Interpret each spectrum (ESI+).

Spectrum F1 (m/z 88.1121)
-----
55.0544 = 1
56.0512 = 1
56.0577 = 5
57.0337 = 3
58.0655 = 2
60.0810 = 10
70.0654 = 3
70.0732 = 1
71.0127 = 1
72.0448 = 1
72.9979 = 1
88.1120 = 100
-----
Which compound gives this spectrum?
C5H14N+; most likely C5H13N as [M+H]+. No structure assigned. It comes off at 15.9 min.
Chance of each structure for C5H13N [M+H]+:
  N-ethylpropan-1-amine, CCCNCC, p=0.19
  N,N-Diethylmethylamine, CCN(C)CC, p=0.10
  N-ethylpropan-2-amine, CCNC(C)C, p=0.04
  Isoamylamine, CC(C)CCN, p=0.04
  Pentylamine, CCCCCN, p=0.04
  something else, p=0.59
Fragment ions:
  88.1120 precursor
  60.0810 C3H10N+ (C2H4 lost)
  58.0655 C3H8N+ (C2H6 lost)

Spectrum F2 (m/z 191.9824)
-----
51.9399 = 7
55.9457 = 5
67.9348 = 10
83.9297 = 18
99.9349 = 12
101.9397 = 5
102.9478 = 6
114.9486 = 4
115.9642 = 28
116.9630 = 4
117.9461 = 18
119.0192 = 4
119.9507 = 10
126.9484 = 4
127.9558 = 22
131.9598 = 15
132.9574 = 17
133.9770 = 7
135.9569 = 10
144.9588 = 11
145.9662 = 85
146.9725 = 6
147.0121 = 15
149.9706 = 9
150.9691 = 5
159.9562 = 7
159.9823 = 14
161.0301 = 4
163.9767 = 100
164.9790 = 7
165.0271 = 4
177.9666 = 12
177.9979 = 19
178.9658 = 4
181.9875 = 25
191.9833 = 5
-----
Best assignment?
Reads as inorganic or metal-containing ion. It comes off at 15.9 min.

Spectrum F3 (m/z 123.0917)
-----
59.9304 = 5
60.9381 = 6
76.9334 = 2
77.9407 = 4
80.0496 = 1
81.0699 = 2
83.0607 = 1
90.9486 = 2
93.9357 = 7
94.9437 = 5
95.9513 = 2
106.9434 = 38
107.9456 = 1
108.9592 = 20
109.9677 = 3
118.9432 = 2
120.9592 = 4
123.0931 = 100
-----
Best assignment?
Ion formula probably C7H11N2+. The call may need more than this one scan. It comes off at 15.9 min.

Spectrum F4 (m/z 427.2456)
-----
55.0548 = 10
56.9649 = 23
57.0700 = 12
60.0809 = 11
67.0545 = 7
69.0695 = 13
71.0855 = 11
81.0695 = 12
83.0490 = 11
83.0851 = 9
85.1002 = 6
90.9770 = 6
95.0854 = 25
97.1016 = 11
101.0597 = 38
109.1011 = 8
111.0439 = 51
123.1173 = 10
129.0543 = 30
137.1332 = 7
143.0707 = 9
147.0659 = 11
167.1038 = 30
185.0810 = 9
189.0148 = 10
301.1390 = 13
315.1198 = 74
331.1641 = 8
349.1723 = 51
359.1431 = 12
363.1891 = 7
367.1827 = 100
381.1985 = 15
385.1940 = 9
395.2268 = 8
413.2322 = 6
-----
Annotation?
Ion formula probably C24H36NaO5+. The call may need more than this one scan. It comes off at 15.9 min.
Chance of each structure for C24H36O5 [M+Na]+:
  CCCCC(CC)COC(=O)c1ccccc1C(=O)OCC(CC)CCC(C)=O (in silico), p=0.07
  2-O-octanoyl 1-O-octyl benzene-1,2-dicarboxylate, CCCCCCCCOC(=O)c1ccccc1C(=O)OC(=O)CCCCCCC, p=0.06
  something else, p=0.87
Fragment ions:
  315.1198 C16H20NaO5+
  189.0148 C8H6NaO4+
  185.0810 C9H13O4+
  167.1038 C8H16NaO2+
  147.0659 C6H11O4+
  143.0707 C7H11O3+
  137.1332 C10H17+
  129.0543 C6H9O3+
  123.1173 C9H15+
  111.0439 C6H7O2+
  109.1011 C8H13+
  101.0597 C5H9O2+
  97.1016 C7H13+
  95.0854 C7H11+
  85.1002 C6H13+
  83.0851 C6H11+
  83.0490 C5H7O+
  81.0695 C6H9+
  71.0855 C5H11+
  69.0695 C5H9+
  67.0545 C5H7+
  57.0700 C4H9+
  55.0548 C4H7+

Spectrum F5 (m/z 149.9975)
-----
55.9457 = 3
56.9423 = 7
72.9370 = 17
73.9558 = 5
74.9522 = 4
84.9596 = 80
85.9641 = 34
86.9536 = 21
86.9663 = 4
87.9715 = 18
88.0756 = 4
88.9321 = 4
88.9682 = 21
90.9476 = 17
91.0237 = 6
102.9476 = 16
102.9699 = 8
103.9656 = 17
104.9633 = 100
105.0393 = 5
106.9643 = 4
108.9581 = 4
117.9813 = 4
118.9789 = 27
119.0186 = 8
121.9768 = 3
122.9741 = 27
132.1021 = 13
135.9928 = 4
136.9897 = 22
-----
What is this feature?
Reads as inorganic or metal-containing ion. It comes off at 15.9 min.

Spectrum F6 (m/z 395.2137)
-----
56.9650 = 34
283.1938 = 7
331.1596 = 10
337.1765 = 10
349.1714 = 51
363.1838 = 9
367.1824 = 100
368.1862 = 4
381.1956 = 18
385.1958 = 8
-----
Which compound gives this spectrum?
Precursor loses C2H4 to 367.1824, C2H6O to 349.1714. Formula: undetermined. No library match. It comes off at 15.9 min.

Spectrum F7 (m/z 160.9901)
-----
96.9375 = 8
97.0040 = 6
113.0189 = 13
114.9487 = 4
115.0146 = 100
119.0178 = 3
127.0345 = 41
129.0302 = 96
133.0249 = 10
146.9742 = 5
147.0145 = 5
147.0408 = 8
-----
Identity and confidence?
Likely magnesium adduct ion: MgC7H5OS+. It comes off at 15.9 min.

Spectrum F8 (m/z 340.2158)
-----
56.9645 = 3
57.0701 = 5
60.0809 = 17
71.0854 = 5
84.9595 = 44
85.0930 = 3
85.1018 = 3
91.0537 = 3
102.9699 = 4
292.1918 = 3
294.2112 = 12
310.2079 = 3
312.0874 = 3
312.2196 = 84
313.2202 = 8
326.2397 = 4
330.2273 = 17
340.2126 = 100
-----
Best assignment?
Precursor loses CO to 312.2196, CH2O2 to 294.2112. Formula: undetermined. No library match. It comes off at 16.0 min.

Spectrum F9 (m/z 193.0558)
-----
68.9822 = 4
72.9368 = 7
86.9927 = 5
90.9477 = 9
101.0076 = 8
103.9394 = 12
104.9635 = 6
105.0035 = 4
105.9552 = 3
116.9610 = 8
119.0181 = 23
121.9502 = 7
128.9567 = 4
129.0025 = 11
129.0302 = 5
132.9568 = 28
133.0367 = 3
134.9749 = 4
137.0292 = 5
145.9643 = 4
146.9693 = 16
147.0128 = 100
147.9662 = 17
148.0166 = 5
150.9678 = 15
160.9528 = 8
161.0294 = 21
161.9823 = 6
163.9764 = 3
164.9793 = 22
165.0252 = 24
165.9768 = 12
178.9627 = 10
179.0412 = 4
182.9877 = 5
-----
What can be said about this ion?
Precursor loses C2H4 to 165.0252, CH4O to 161.0294, C2H6O to 147.0128. Formula: undetermined. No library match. It comes off at 16.0 min.

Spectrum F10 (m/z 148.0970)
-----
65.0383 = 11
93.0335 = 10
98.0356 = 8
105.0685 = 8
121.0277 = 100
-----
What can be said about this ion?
The ion is C6H14NO3+. Much of the strong signal is not assigned to this ion. It comes off at 16.0 min.

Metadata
Organism or sample type: Mus musculus
Acquired on: Q Exactive HF
Study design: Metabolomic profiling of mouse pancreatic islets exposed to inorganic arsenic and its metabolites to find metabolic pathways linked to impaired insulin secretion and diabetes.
Material: pancreatic islets
Project: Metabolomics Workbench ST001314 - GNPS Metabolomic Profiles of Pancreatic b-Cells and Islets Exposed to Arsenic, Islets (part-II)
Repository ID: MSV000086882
